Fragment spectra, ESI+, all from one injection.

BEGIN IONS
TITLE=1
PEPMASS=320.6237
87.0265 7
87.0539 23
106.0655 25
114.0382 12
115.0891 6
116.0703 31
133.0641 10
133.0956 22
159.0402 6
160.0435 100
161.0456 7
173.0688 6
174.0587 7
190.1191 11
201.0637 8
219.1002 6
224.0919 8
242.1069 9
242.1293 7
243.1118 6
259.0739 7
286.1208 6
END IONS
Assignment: Low-mass fragments fit 116.0703 C5H10NO2+, 106.0655 C7H8N+. tR 2.7 min.

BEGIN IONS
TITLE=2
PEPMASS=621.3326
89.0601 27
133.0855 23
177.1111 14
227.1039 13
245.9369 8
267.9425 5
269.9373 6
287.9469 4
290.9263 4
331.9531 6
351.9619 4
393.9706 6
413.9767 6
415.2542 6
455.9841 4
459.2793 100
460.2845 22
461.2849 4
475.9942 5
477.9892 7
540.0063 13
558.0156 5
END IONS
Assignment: Ion C26H53O16+, likely [M+H]+ of C26H52O16; structure open. tR 2.8 min.

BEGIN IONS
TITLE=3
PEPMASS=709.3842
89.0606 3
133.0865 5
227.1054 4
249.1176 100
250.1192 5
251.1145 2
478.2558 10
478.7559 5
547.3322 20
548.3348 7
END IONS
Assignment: Best ion formula, uncertain: C30H61O18+. A better scan would help confirm this. Some main peaks are unassigned, so the spectrum may be mixed. tR 2.9 min.

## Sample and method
Organism or sample type: Homo sapiens
Instrument: maXis impact HD
Method: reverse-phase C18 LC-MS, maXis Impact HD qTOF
Material: stool (fecal swab)
Extract: 90% ethanol-water
Dataset: American Gut Phase 1 - Metabolomics
Tags: human, stool, fecal, metabolome
MassIVE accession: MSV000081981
